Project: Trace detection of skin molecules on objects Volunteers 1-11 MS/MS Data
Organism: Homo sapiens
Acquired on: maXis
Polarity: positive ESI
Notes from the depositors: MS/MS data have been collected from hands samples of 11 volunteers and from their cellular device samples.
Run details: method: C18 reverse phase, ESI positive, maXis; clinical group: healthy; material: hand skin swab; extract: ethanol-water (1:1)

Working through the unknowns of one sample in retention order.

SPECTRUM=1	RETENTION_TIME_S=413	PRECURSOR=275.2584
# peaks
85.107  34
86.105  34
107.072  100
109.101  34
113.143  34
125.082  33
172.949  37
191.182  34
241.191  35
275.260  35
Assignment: Ion formula probably C16H35O3+. This scan alone may not settle the call. Some main peaks are unassigned, so the spectrum may be mixed.

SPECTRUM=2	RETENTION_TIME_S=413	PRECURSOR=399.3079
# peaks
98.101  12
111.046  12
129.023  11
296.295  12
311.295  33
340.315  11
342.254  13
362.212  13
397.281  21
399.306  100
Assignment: Not annotated.

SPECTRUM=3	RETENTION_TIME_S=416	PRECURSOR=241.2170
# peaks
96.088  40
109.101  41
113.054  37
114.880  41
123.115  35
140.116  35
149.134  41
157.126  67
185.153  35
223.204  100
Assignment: Ion formula probably C15H29O2+. Some main peaks are unassigned, so the spectrum may be mixed.

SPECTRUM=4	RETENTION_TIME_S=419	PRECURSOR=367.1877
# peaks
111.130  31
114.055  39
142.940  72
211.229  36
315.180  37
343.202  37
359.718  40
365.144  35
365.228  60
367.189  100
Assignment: By mass alone: 114.055 C5H8NO2+.

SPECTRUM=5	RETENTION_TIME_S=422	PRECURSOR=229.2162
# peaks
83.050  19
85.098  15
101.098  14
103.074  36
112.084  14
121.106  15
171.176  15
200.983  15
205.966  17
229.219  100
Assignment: Unassigned.

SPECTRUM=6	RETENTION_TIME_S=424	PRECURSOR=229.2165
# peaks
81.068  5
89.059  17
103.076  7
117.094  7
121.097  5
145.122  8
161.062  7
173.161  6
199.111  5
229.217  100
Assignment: Ion formula probably C14H29O2+. This scan alone may not settle the call.

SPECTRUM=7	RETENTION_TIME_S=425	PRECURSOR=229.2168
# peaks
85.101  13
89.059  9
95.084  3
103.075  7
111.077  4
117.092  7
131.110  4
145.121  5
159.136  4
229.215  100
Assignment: Ion formula probably C14H29O2+.

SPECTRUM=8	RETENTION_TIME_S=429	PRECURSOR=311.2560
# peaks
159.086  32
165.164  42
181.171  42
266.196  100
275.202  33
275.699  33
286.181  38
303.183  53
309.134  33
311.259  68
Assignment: Neutral losses: C2H7N to 266.196. By mass alone: 165.164 C12H21+.

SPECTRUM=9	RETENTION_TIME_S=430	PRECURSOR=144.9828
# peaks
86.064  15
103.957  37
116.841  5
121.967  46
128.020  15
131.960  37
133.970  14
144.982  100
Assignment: Likely iron adduct ion: FeC3H7NO2+. (p = 0.95)

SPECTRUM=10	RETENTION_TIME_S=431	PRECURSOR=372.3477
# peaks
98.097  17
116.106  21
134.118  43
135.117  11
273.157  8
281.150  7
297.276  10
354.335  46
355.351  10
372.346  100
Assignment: Ion formula probably C22H46NO3+. This scan alone may not settle the call.

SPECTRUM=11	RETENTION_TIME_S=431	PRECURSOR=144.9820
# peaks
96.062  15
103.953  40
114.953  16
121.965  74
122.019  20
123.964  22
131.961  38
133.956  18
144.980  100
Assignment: Likely inorganic or metal-containing ion. (p = 0.80)

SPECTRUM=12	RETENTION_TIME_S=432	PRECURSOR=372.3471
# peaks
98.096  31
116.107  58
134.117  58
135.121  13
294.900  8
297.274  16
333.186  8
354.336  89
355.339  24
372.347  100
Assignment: By mass alone: 134.117 C6H16NO2+, 98.096 C6H12N+.

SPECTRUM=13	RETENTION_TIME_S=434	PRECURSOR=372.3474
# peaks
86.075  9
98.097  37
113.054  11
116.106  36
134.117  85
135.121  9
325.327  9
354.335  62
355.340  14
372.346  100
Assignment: The ion is C22H46NO3+. This scan alone may not settle the call. (p = 0.93).
Peaks:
98.097: C6H12N+
116.106: C6H14NO+
134.117: C6H16NO2+
354.335: C22H44NO2+
372.346: precursor

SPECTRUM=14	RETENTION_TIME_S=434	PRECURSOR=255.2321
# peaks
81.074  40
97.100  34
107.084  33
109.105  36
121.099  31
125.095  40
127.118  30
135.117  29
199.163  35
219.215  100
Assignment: The ion is C16H31O2+. This scan alone may not settle the call. Some main peaks are unassigned, so the spectrum may be mixed.

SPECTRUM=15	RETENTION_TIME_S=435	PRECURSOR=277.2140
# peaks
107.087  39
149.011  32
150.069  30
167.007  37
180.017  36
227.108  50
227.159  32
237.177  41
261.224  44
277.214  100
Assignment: Ion formula probably C16H30NaO2+. Another ion of the same compound would help confirm this. Some main peaks are unassigned, so the spectrum may be mixed.

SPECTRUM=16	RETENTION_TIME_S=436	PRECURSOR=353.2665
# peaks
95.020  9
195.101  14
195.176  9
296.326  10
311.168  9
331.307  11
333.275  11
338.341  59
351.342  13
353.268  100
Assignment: Unknown.

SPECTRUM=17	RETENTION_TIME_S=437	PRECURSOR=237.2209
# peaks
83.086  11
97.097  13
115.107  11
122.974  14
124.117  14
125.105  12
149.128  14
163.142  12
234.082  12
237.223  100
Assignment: By mass alone: 83.086 C6H11+.

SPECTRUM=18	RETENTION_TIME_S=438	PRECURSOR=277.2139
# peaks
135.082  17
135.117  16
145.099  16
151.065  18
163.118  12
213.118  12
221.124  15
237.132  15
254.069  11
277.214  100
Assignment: Ion formula probably C16H30NaO2+. Another ion of the same compound would help confirm this.

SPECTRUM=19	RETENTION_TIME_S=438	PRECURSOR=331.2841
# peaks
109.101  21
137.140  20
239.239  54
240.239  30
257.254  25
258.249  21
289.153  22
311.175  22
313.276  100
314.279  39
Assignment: By mass alone: 109.101 C8H13+.

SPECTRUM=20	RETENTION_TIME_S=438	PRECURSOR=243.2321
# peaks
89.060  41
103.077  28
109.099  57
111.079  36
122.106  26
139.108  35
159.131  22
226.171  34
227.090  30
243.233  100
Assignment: Ion formula probably C15H31O2+. This scan alone may not settle the call. Some main peaks are unassigned, so the spectrum may be mixed.

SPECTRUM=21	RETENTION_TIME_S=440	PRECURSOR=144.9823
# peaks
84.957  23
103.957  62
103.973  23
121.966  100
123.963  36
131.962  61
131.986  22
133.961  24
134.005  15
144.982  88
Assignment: Likely inorganic or metal-containing ion. (p = 0.80)

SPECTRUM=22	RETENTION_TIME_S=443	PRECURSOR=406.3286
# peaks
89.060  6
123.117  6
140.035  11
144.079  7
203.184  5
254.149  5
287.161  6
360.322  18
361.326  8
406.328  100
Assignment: Neutral losses: CH2O2 to 360.322. By mass alone: 140.035 C6H6NO3+, 123.117 C9H15+, 89.060 C4H9O2+. Possible markers: 89.060 (polyethylene glycol unit).

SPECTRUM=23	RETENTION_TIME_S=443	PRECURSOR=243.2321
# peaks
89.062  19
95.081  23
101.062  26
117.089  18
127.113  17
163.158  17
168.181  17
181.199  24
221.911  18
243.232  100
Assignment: Ion formula probably C15H31O2+. This scan alone may not settle the call. Some main peaks are unassigned, so the spectrum may be mixed.

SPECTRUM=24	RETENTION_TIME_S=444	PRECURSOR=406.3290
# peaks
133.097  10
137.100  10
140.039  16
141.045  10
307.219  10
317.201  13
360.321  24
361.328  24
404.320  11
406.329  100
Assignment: Neutral losses: CH2O2 to 360.321. By mass alone: 133.097 C5H13N2O2+.

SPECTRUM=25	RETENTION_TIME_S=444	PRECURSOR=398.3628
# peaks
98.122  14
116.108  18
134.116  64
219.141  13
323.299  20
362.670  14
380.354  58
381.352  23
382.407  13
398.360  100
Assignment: By mass alone: 116.108 C6H14NO+.

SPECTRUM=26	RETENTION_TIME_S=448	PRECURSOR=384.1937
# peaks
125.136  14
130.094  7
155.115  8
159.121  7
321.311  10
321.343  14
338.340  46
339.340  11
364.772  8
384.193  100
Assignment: Ion formula probably C24H27NNaO2+. Another ion of the same compound would help confirm this.

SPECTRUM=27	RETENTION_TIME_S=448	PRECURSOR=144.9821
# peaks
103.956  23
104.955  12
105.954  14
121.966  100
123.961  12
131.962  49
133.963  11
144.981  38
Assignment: Likely inorganic or metal-containing ion. (p = 0.80)

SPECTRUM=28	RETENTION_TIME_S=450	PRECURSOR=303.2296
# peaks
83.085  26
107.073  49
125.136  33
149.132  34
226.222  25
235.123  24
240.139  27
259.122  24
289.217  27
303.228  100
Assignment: By mass alone: 149.132 C11H17+, 83.085 C6H11+.

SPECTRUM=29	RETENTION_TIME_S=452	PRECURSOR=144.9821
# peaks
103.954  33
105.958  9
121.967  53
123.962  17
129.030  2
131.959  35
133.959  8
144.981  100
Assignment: Likely inorganic or metal-containing ion. (p = 0.80)

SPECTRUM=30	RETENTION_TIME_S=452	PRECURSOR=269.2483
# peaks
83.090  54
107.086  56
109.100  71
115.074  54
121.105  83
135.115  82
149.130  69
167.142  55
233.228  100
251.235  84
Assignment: Ion formula probably C17H33O2+. Some main peaks are unassigned, so the spectrum may be mixed.

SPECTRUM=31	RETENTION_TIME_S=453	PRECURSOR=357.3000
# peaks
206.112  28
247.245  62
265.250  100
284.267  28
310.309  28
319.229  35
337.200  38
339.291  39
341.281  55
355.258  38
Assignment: No annotation.

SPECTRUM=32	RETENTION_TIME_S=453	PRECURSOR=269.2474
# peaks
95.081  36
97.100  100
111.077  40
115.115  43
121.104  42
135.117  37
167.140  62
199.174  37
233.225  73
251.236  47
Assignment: Neutral losses: H2O to 251.236, 2 H2O to 233.225. By mass alone: 97.100 C7H13+.

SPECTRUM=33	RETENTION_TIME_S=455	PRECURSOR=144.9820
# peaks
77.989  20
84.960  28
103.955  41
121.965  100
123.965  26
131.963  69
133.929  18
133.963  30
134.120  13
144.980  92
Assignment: Likely inorganic or metal-containing ion. (p = 0.80)

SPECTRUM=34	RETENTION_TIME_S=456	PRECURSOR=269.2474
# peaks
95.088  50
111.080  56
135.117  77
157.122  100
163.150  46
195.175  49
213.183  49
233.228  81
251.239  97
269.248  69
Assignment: Neutral losses: C4H8 to 213.183.
